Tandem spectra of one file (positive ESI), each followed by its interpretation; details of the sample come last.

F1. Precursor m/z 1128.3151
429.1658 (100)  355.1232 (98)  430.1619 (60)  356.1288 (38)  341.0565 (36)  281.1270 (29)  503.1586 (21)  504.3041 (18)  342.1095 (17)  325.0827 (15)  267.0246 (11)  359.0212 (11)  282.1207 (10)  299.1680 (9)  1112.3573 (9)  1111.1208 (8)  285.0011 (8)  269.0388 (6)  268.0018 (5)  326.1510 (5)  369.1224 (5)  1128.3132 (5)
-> Reads as siloxane background ion. This scan alone may not settle the call. Estimated probability 0.93. RT 4140 s.

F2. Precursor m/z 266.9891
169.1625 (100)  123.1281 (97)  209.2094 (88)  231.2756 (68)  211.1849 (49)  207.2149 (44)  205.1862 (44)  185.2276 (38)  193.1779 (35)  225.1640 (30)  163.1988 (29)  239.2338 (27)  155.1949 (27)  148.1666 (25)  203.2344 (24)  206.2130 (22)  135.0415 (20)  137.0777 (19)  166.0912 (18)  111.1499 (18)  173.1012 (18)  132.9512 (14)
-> Reads as inorganic or metal-containing ion. This scan alone may not settle the call. Estimated probability 0.78. RT 4112 s.

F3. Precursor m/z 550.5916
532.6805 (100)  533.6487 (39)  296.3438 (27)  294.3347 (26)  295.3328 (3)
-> Reads as inorganic or metal-containing ion. Estimated probability 0.80. RT 4125 s.

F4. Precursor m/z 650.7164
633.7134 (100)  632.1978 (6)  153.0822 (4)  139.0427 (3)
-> Reads as inorganic or metal-containing ion. This scan alone may not settle the call. Estimated probability 0.65. RT 4213 s.

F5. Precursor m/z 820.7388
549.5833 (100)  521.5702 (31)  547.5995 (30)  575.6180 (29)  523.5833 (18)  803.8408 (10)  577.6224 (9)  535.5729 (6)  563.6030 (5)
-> The ion is C51H98NO6+. Class: Glycerolipids. This scan alone may not settle the call. Estimated probability 0.98. RT 4189 s.
Fragment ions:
  m/z 523.5833 C36H75O+

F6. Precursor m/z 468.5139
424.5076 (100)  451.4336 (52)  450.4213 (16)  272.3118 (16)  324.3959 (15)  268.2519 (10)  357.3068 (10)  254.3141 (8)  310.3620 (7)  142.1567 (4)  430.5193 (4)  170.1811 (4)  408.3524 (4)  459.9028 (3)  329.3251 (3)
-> The ion is C31H66NO+. This scan alone may not settle the call. Much of the strong signal is not assigned to this ion. RT 4206 s.

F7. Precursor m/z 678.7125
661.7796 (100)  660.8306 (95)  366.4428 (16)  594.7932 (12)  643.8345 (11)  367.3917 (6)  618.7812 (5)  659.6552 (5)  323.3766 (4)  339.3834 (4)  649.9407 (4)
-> Reads as inorganic or metal-containing ion. This scan alone may not settle the call. Estimated probability 0.77. RT 4116 s.

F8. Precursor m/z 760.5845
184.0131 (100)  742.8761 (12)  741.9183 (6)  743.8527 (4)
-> Best ion formula, uncertain: C42H83NO8P+. This scan alone may not settle the call. Estimated probability 0.82. RT 4192 s.

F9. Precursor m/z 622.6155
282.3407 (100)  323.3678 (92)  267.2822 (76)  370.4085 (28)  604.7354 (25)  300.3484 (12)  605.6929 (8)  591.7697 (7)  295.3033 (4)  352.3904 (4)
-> Best ion formula, uncertain: C40H80NO3+. This scan alone may not settle the call. RT 4142 s.

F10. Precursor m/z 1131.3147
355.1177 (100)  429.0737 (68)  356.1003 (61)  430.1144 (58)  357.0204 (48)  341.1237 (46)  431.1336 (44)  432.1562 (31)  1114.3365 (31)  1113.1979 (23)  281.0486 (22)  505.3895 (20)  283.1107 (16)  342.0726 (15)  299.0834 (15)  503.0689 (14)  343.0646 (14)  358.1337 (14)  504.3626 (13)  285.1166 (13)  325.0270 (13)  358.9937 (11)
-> Reads as siloxane background ion. This scan alone may not settle the call. Estimated probability 0.93. RT 4145 s.

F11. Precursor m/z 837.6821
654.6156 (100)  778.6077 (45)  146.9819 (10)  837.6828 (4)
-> Probably SM 42:1;O2, C47H95N2O6P, as [M+Na]+. Estimated probability 0.83. RT 4145 s.
Fragment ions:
  m/z 837.6828 C47H95N2NaO6P+ (precursor)
  m/z 778.6077 C44H86NNaO6P+
  m/z 146.9819 C2H5NaO4P+

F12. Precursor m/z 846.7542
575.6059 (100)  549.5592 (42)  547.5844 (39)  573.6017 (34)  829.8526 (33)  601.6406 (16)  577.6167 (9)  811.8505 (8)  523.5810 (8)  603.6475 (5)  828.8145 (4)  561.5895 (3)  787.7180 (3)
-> Best ion formula, uncertain: C53H100NO6+. RT 4200 s.

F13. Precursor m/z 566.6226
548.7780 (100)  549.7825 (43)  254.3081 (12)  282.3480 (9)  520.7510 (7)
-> Best ion formula, uncertain: C38H80NO+. This scan alone may not settle the call. RT 4222 s.

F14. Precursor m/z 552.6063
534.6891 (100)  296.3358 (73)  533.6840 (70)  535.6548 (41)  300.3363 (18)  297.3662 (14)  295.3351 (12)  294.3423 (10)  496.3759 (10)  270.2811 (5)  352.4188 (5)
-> Reads as inorganic or metal-containing ion. Estimated probability 0.80. RT 4121 s.

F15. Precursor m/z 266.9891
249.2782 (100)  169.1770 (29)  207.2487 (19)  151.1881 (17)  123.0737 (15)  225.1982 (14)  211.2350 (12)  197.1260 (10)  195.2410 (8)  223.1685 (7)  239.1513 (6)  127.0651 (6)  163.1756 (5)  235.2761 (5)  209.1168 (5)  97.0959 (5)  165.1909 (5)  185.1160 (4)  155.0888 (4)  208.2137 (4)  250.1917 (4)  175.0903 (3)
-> Reads as inorganic or metal-containing ion. This scan alone may not settle the call. Estimated probability 0.78. RT 4193 s.

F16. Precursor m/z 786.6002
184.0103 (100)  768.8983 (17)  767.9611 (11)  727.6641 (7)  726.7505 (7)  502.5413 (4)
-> Best ion formula, uncertain: C44H85NO8P+. RT 4123 s.

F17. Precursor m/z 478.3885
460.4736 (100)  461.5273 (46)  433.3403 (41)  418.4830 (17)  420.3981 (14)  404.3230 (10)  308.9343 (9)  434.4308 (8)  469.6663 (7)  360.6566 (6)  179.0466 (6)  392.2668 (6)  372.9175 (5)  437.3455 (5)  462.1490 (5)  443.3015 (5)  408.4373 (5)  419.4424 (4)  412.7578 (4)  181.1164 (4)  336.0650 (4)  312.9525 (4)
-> Best ion formula, uncertain: C29H52NO4+. This scan alone may not settle the call. Much of the strong signal is not assigned to this ion. RT 4161 s.

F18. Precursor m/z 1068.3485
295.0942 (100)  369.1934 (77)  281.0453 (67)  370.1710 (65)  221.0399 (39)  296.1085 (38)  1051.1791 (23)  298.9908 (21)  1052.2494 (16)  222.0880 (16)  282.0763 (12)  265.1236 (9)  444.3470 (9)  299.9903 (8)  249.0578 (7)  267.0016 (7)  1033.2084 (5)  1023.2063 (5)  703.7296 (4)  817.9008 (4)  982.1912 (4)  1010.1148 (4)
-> Reads as siloxane background ion. This scan alone may not settle the call. Estimated probability 0.93. RT 4136 s.

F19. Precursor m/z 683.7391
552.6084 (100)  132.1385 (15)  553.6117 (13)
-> Reads as inorganic or metal-containing ion. Estimated probability 0.80. RT 4158 s.

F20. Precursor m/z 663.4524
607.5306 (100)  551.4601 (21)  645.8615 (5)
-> The ion is C42H64O4P+. This scan alone may not settle the call. Much of the strong signal is not assigned to this ion. RT 4131 s.

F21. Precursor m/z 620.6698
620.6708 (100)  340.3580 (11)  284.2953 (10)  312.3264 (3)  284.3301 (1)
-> Best ion formula, uncertain: C42H86NO+. Estimated probability 0.67. RT 4170 s.
Candidates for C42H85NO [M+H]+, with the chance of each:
  0.30 N-icosyldocosanamide, CCCCCCCCCCCCCCCCCCCCCC(=O)NCCCCCCCCCCCCCCCCCCCC
  0.12 N-docosylicosanamide, CCCCCCCCCCCCCCCCCCCCCCNC(=O)CCCCCCCCCCCCCCCCCCC
  0.06 N-tetracosyloctadecanamide, CCCCCCCCCCCCCCCCCCCCCCCCNC(=O)CCCCCCCCCCCCCCCCC
  0.52 something else
Fragment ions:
  m/z 620.6708 C42H86NO+ (precursor)
  m/z 340.3580 C22H46NO+
  m/z 312.3264 C20H42NO+
  m/z 284.3301 C19H42N+
  m/z 284.2953 C18H38NO+

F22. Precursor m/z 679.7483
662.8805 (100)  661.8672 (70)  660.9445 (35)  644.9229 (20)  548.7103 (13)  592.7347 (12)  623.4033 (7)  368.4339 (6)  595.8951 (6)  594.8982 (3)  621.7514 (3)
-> Reads as inorganic or metal-containing ion. Estimated probability 0.65. RT 4114 s.

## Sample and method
Organism: Homo sapiens
Mass spectrometer: LTQ Orbitrap Velos
Treatment: mock infection (no virus)
Time: 0 h
Method: lipidomics LC-MS/MS, positive mode, HSS T3, LTQ Orbitrap Velos
Material: primary lung fibroblasts
Data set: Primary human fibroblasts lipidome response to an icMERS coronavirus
